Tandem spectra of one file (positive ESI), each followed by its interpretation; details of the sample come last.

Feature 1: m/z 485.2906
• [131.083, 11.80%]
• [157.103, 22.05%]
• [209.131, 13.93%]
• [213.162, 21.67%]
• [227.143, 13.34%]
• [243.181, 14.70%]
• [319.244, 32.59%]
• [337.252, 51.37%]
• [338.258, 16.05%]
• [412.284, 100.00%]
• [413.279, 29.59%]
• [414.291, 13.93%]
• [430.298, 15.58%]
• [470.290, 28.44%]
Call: No annotation. It comes off at 4.8 min.

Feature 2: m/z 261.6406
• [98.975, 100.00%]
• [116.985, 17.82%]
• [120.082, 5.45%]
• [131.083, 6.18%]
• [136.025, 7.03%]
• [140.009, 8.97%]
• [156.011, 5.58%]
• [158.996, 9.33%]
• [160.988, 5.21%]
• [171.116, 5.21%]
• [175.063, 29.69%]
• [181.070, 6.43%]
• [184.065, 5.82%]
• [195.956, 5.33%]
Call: Reads as inorganic or metal-containing ion. This scan alone may not settle the call. Confidence 0.78. It comes off at 4.8 min.

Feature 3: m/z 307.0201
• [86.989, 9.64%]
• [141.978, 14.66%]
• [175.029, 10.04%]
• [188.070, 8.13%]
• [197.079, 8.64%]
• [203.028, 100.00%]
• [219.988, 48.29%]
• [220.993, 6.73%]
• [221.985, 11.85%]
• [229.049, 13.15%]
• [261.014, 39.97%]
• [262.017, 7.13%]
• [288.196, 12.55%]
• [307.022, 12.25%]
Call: [M+H]+ of C13H10N2O3S2; best candidate, uncertain: O=C(O)C1CSC(c2csc(-c3ccccc3O)n2)=N1. Likely class: Carboxylic acids and derivatives. Confidence 0.68. It comes off at 4.8 min.
Assigned peaks: 307.022: C13H11N2O3S2+ precursor; 261.014: C12H9N2OS2+ loss of CH2O2; 219.988: C10H6NOS2+ loss of C3H5NO2; 203.028: C10H7N2OS+ loss of C3H4O2S; 188.070: C11H10NO2+ loss of C2HNOS2; 141.978: C5H4NS2+ loss of C8H7NO3; 86.989: C3H3OS+
Possible structures for C13H10N2O3S2 [M+H]+ (probability): O=C(O)C1CSC(c2csc(-c3ccccc3O)n2)=N1: 0.68; something else: 0.32

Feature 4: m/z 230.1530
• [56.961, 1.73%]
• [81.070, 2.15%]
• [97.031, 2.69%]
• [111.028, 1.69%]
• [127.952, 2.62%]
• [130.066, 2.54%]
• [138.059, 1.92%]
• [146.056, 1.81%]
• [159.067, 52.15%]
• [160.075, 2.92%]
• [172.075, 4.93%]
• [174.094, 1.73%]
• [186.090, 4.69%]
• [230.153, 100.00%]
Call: C15H20NO+; most likely C15H19NO as [M+H]+. No structure assigned. This scan alone may not settle the call. Confidence 0.90. It comes off at 4.9 min.
Assigned peaks: 230.153: C15H20NO+ precursor; 186.090: C12H12NO+ loss of C3H8; 172.075: C11H10NO+ loss of C4H10; 160.075: C10H10NO+ loss of C5H10; 130.066: C9H8N+ loss of C6H12O; 81.070: C6H9+ loss of C9H11NO

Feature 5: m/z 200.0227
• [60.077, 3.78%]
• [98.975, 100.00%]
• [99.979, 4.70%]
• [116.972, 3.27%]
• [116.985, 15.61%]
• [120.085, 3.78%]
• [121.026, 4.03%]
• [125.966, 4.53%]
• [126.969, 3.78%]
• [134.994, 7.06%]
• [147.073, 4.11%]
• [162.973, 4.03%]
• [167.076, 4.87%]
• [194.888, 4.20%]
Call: Reads as inorganic or metal-containing ion. Confidence 0.80. It comes off at 4.9 min.

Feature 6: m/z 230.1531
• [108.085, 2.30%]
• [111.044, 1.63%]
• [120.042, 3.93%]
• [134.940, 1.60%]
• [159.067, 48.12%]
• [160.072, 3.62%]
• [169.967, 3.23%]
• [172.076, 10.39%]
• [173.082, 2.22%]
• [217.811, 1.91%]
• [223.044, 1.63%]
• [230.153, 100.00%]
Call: C15H20NO+; most likely C15H19NO as [M+H]+. No structure assigned. This scan alone may not settle the call. Confidence 0.83. It comes off at 4.9 min.
Assigned peaks: 230.153: C15H20NO+ precursor; 172.076: C11H10NO+ loss of C4H10
Possible structures for C15H19NO [M+H]+ (probability): 2-hexyl-1H-quinolin-4-one, CCCCCCc1cc(=O)c2ccccc2[nH]1 (in silico): 0.09; CC(C)CCCc1cc(=O)c2ccccc2[nH]1 (in silico): 0.04; something else: 0.87

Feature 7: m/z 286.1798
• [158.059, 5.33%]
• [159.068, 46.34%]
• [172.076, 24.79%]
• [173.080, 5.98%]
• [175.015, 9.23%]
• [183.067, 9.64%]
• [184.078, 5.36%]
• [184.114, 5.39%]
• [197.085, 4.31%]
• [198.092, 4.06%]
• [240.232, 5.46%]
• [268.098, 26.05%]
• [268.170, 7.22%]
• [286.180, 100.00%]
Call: C18H24NO2+; most likely C18H23NO2 as [M+H]+. No structure assigned. Likely class: Quinolines and derivatives. Confidence 0.87. It comes off at 5.0 min.
Assigned peaks: 286.180: C18H24NO2+ precursor; 268.170: C18H22NO+ loss of H2O; 198.092: C13H12NO+ loss of C5H12O; 172.076: C11H10NO+ loss of C7H14O; 158.059: C10H8NO+ loss of C8H16O
Possible structures for C18H23NO2 [M+H]+ (probability): 1-hydroxy-2-(non-1-en-1-yl)quinolin-4-one, CCCCCCCC=Cc1cc(=O)c2ccccc2n1O: 0.30; CCCCCC=CCc1c(C)c(O)c2ccccc2[n+]1[O-]: 0.06; something else: 0.64

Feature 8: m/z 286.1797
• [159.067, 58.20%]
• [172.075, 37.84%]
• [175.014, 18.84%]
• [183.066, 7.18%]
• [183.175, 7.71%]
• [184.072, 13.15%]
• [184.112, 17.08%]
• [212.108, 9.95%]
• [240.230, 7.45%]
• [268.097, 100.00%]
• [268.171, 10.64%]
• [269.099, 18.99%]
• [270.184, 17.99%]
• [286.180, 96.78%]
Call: C18H24NO2+; most likely C18H23NO2 as [M+H]+. No structure assigned. It comes off at 5.0 min.

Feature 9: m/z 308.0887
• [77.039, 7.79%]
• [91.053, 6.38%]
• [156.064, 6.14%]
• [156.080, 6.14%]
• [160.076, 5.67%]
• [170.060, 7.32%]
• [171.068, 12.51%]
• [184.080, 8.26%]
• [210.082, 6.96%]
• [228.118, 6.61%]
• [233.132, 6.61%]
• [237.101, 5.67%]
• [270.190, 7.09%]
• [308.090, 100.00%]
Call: Best ion formula, uncertain: C16H15NNaO4+. This scan alone may not settle the call. It comes off at 5.1 min.

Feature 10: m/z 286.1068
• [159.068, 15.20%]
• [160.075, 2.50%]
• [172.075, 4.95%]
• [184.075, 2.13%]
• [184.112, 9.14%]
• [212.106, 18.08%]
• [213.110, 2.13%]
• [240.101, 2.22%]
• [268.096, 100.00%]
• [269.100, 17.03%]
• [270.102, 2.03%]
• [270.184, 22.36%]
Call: [M+H]+ of C16H15NO4, probably Coumarin 343, O=C(O)c1cc2cc3c4c(c2oc1=O)CCCN4CCC3. Confidence 0.73. It comes off at 5.2 min.
Assigned peaks: 268.096: C16H14NO3+ loss of H2O; 212.106: C14H14NO+ loss of C2H2O3; 184.112: C13H14N+ loss of C3H2O4; 172.075: C11H10NO+ loss of C5H6O3
Possible structures for C16H15NO4 [M+H]+ (probability): Coumarin 343, O=C(O)c1cc2cc3c4c(c2oc1=O)CCCN4CCC3: 0.73; something else: 0.27

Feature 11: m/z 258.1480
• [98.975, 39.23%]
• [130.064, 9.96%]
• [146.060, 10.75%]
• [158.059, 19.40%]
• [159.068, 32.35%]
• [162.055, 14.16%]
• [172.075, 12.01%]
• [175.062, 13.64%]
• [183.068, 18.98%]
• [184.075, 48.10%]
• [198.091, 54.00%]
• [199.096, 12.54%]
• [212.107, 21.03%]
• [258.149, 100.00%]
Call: Neutral losses: C2H6O to 212.107. It comes off at 5.2 min.

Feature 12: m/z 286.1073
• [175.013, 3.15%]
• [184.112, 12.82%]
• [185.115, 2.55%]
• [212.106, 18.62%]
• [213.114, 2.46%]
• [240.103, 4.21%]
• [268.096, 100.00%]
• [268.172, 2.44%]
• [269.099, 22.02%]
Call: [M+H]+ of C16H15NO4, probably Coumarin 343, O=C(O)c1cc2cc3c4c(c2oc1=O)CCCN4CCC3. Confidence 0.82. It comes off at 5.2 min.
Assigned peaks: 268.096: C16H14NO3+ loss of H2O; 240.103: C15H14NO2+ loss of CH2O2; 212.106: C14H14NO+ loss of C2H2O3; 184.112: C13H14N+ loss of C3H2O4
Possible structures for C16H15NO4 [M+H]+ (probability): Coumarin 343, O=C(O)c1cc2cc3c4c(c2oc1=O)CCCN4CCC3: 0.82; something else: 0.18

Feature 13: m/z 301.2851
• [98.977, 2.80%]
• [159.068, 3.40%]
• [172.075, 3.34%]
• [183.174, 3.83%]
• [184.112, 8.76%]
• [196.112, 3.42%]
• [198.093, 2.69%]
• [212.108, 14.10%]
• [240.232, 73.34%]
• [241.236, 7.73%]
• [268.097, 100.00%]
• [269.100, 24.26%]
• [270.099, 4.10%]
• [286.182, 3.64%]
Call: Best ion formula, uncertain: C17H37N2O2+. Much of the strong signal is not assigned to this ion. It comes off at 5.2 min.

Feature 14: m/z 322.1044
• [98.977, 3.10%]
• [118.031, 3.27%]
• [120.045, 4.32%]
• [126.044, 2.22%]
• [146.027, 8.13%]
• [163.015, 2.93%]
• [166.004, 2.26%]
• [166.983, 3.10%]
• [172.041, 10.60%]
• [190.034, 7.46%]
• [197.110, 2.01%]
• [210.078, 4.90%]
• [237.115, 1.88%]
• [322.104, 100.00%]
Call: The ion is C17H17NNaO4+. Another ion of the same compound would help confirm this. It comes off at 5.2 min.

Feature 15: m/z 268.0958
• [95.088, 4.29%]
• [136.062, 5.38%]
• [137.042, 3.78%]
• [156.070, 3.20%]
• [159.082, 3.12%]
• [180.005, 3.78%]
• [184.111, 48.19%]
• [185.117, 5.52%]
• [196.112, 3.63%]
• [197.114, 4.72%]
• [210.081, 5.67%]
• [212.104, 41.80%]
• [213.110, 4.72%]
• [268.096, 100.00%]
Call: Best ion formula, uncertain: C16H14NO3+. This scan alone may not settle the call. It comes off at 5.6 min.

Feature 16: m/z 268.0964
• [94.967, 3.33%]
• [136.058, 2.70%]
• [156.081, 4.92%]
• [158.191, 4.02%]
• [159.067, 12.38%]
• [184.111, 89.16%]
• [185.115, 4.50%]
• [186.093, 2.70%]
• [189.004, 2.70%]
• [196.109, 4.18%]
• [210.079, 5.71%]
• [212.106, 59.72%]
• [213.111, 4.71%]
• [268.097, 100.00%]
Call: The ion is C16H14NO3+. This scan alone may not settle the call. Confidence 0.97. It comes off at 5.6 min.
Assigned peaks: 268.097: C16H14NO3+ precursor; 212.106: C14H14NO+ loss of C2O2; 184.111: C13H14N+ loss of C3O3; 156.081: C11H10N+ loss of C5H4O3
Possible structures (probability): Coumarin 343, O=C(O)c1cc2cc3c4c(c2oc1=O)CCCN4CCC3 as [M+H-H2O]+: 0.30; Cc1cc(=O)oc2c1c(=O)n1c3c(cccc23)CCC1 as [M+H]+: 0.03; something else: 0.67

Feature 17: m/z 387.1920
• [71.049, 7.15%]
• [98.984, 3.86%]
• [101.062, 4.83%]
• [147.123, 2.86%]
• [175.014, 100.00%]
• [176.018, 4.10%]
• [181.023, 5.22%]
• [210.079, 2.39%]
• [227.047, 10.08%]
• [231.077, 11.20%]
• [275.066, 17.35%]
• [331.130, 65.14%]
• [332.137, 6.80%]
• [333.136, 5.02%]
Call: Best ion formula, uncertain: C21H27N2O5+. Confidence 0.75. It comes off at 5.8 min.
Assigned peaks: 275.066: C13H11N2O5+ loss of C8H16; 231.077: C12H11N2O3+ loss of C9H16O2; 181.023: C7H5N2O4+; 71.049: C4H7O+

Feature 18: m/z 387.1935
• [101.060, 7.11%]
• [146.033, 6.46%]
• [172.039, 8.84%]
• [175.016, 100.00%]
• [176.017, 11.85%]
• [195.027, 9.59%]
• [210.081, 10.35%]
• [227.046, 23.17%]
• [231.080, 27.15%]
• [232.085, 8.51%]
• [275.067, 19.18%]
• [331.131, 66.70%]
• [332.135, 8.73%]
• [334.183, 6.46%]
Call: Best ion formula, uncertain: C19H32O6P+. It comes off at 5.8 min.

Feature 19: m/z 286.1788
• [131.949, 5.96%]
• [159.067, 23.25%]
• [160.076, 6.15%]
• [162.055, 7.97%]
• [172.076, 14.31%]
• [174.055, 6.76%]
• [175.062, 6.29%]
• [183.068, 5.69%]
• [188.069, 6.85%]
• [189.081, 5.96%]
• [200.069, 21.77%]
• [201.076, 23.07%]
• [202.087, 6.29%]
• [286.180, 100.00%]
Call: [M+H]+ of C18H23NO2; best candidate, uncertain: 1-hydroxy-2-(non-1-en-1-yl)quinolin-4-one, CCCCCCCC=Cc1cc(=O)c2ccccc2n1O. Likely class: Quinolines and derivatives. Confidence 0.55. It comes off at 5.9 min.
Assigned peaks: 286.180: C18H24NO2+ precursor; 202.087: C12H12NO2+ loss of C6H12; 200.069: C12H10NO2+ loss of C6H14; 188.069: C11H10NO2+ loss of C7H14; 174.055: C10H8NO2+ loss of C8H16; 172.076: C11H10NO+ loss of C7H14O; 162.055: C9H8NO2+ loss of C9H16; 160.076: C10H10NO+ loss of C8H14O
Possible structures for C18H23NO2 [M+H]+ (probability): 1-hydroxy-2-(non-1-en-1-yl)quinolin-4-one, CCCCCCCC=Cc1cc(=O)c2ccccc2n1O: 0.55; CCCCCC=CCc1c(C)c(O)c2ccccc2[n+]1[O-]: 0.08; something else: 0.37

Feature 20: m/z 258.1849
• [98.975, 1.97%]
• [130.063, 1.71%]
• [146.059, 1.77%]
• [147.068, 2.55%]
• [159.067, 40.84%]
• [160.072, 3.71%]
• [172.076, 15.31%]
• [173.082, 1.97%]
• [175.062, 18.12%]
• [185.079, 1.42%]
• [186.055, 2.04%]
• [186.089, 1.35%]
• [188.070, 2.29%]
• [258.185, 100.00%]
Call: [M+H]+ of C17H23NO; best candidate, uncertain: 2-n-octyl-4-hydroxyquinoline, CCCCCCCCc1cc(=O)c2ccccc2[nH]1. Confidence 0.64. It comes off at 5.9 min.
Assigned peaks: 258.185: C17H24NO+ precursor; 172.076: C11H10NO+ loss of C6H14; 146.059: C9H8NO+ loss of C8H16; 130.063: C9H8N+ loss of C8H16O
Possible structures for C17H23NO [M+H]+ (probability): 2-n-octyl-4-hydroxyquinoline, CCCCCCCCc1cc(=O)c2ccccc2[nH]1: 0.64; 2-(6-methylheptyl)-1H-quinolin-4-one, CC(C)CCCCCc1cc(=O)c2ccccc2[nH]1: 0.05; 2-(4-methylheptyl)-1H-quinolin-4-one, CCCC(C)CCCc1cc(=O)c2ccccc2[nH]1: 0.04; something else: 0.27

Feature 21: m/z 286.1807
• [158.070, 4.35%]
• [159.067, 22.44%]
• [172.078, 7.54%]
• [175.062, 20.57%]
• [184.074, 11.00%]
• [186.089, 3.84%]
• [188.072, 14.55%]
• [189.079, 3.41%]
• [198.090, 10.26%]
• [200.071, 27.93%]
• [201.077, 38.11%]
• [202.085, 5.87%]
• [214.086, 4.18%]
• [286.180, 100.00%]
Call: [M+H]+ of C18H23NO2; best candidate, uncertain: 1-hydroxy-2-(non-1-en-1-yl)quinolin-4-one, CCCCCCCC=Cc1cc(=O)c2ccccc2n1O. Likely class: Quinolines and derivatives. Confidence 0.56. It comes off at 5.9 min.
Assigned peaks: 286.180: C18H24NO2+ precursor; 214.086: C13H12NO2+ loss of C5H12; 202.085: C12H12NO2+ loss of C6H12; 200.071: C12H10NO2+ loss of C6H14; 198.090: C13H12NO+ loss of C5H12O; 186.089: C12H12NO+ loss of C6H12O; 184.074: C12H10NO+ loss of C6H14O
Possible structures for C18H23NO2 [M+H]+ (probability): 1-hydroxy-2-(non-1-en-1-yl)quinolin-4-one, CCCCCCCC=Cc1cc(=O)c2ccccc2n1O: 0.56; CCCCCC=CCc1c(C)c(O)c2ccccc2[n+]1[O-]: 0.08; something else: 0.36

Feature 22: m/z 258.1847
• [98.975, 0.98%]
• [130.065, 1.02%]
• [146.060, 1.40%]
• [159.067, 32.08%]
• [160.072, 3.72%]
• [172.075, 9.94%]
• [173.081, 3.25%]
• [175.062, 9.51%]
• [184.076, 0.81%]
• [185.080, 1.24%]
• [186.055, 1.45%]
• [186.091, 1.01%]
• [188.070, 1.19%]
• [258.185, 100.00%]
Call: [M+H]+ of C17H23NO; best candidate, uncertain: 2-n-octyl-4-hydroxyquinoline, CCCCCCCCc1cc(=O)c2ccccc2[nH]1. Confidence 0.64. It comes off at 5.9 min.
Assigned peaks: 258.185: C17H24NO+ precursor; 172.075: C11H10NO+ loss of C6H14; 146.060: C9H8NO+ loss of C8H16
Possible structures for C17H23NO [M+H]+ (probability): 2-n-octyl-4-hydroxyquinoline, CCCCCCCCc1cc(=O)c2ccccc2[nH]1: 0.64; 2-(6-methylheptyl)-1H-quinolin-4-one, CC(C)CCCCCc1cc(=O)c2ccccc2[nH]1: 0.05; 2-(4-methylheptyl)-1H-quinolin-4-one, CCCC(C)CCCc1cc(=O)c2ccccc2[nH]1: 0.04; something else: 0.27

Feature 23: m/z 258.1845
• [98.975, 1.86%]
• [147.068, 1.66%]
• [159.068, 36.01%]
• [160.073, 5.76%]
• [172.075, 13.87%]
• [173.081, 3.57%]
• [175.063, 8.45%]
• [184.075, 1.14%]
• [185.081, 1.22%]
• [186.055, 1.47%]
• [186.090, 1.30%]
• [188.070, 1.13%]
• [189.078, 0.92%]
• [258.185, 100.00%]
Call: [M+H]+ of C17H23NO; best candidate, uncertain: 2-n-octyl-4-hydroxyquinoline, CCCCCCCCc1cc(=O)c2ccccc2[nH]1. Confidence 0.64. It comes off at 5.9 min.
Assigned peaks: 258.185: C17H24NO+ precursor; 172.075: C11H10NO+ loss of C6H14
Possible structures for C17H23NO [M+H]+ (probability): 2-n-octyl-4-hydroxyquinoline, CCCCCCCCc1cc(=O)c2ccccc2[nH]1: 0.64; 2-(6-methylheptyl)-1H-quinolin-4-one, CC(C)CCCCCc1cc(=O)c2ccccc2[nH]1: 0.05; 2-(4-methylheptyl)-1H-quinolin-4-one, CCCC(C)CCCc1cc(=O)c2ccccc2[nH]1: 0.04; something else: 0.27

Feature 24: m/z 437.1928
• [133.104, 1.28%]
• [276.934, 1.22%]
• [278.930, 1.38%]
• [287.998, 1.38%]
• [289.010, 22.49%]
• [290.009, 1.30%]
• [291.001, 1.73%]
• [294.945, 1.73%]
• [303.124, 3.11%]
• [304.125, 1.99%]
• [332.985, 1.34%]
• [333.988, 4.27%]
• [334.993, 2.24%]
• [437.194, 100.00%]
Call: Best ion formula, uncertain: C24H30NaO6+. Another ion of the same compound would help confirm this. It comes off at 5.9 min.

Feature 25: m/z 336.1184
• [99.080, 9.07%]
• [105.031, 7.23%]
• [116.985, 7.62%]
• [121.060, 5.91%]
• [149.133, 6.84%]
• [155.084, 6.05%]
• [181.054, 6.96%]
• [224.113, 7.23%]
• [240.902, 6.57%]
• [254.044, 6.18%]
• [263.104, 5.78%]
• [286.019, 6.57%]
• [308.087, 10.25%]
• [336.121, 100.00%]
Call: The ion is C18H19NNaO4+. Another ion of the same compound would help confirm this. It comes off at 6.0 min.

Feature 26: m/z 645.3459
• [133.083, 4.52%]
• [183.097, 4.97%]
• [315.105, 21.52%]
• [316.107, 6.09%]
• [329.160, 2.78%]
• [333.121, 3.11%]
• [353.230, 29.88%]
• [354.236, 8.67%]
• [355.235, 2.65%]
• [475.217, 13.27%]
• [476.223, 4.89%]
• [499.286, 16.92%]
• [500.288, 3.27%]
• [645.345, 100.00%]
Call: C30H54NaO13+; most likely C30H54O13 as [M+Na]+. No structure assigned. Confidence 0.77. It comes off at 6.1 min.
Assigned peaks: 645.345: C30H54NaO13+ precursor; 499.286: C24H44NaO9+ loss of C6H10O4; 329.160: C16H25O7+; 183.097: C8H16NaO3+
Possible structures for C30H54O13 [M+Na]+ (probability): CCCCCCCC(CC(=O)O)OC(=O)CC(CCCCC)OC1OC(C)C(O)C(O)C1OC1OC(C)C(O)C(O)C1O: 0.39; CCCCCCCC(CC(=O)OC(CCCCC)CC(=O)O)OC1OC(C)C(O)C(O)C1OC1OC(C)C(O)C(O)C1O: 0.05; something else: 0.56

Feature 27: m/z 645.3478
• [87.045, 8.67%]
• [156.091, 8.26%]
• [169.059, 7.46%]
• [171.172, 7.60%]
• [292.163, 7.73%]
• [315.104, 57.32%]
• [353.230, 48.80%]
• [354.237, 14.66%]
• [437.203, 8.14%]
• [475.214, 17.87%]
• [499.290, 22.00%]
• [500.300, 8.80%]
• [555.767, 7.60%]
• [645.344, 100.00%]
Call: C30H54NaO13+; most likely C30H54O13 as [M+Na]+. No structure assigned. This scan alone may not settle the call. Confidence 0.75. It comes off at 6.2 min.
Assigned peaks: 645.344: C30H54NaO13+ precursor; 437.203: C19H33O11+; 171.172: C11H23O+; 87.045: C4H7O2+
Possible structures for C30H54O13 [M+Na]+ (probability): CCCCCCCC(CC(=O)O)OC(=O)CC(CCCCC)OC1OC(C)C(O)C(O)C1OC1OC(C)C(O)C(O)C1O: 0.28; CCCCCCCC(CC(=O)OC(CCCCC)CC(=O)O)OC1OC(C)C(O)C(O)C1OC1OC(C)C(O)C(O)C1O: 0.03; something else: 0.69

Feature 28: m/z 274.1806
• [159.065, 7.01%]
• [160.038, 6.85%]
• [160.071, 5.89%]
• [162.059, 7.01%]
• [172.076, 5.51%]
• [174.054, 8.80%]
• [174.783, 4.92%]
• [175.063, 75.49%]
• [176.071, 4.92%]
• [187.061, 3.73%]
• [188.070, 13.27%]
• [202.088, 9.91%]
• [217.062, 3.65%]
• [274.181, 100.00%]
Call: C17H24NO2+; most likely C17H23NO2 as [M+H]+. No structure assigned. Likely class: Quinolines and derivatives. This scan alone may not settle the call. Confidence 0.84. It comes off at 6.2 min.
Assigned peaks: 274.181: C17H24NO2+ precursor; 188.070: C11H10NO2+ loss of C6H14; 176.071: C10H10NO2+ loss of C7H14; 174.054: C10H8NO2+ loss of C7H16; 172.076: C11H10NO+ loss of C6H14O; 160.038: C9H6NO2+ loss of C8H18

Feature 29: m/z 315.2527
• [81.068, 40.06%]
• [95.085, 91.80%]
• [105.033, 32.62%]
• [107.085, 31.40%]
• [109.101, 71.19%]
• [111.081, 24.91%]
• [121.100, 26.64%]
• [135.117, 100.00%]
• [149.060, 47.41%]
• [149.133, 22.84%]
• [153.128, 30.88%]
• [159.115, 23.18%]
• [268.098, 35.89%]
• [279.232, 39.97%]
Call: C18H35O4+; most likely C18H34O4 as [M+H]+. No structure assigned. Confidence 0.71. It comes off at 6.2 min.
Assigned peaks: 279.232: C18H31O2+ loss of 2 H2O; 159.115: C12H15+ loss of C6H20O4; 153.128: C10H17O+ loss of C8H18O3; 149.133: C11H17+ loss of C7H18O4; 135.117: C10H15+ loss of C8H20O4; 121.100: C9H13+ loss of C9H22O4; 111.081: C7H11O+; 109.101: C8H13+; 107.085: C8H11+; 105.033: C7H5O+; 95.085: C7H11+; 81.068: C6H9+

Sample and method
Sample origin: Pseudomonas aeruginosa
Mass spectrometer: impact
Run details: porcine gastric mucin: none; medium: SCFM1 artificial sputum medium; setting: static 24-well plate, 37 C; time: 72 h; strain: PAO1
Study: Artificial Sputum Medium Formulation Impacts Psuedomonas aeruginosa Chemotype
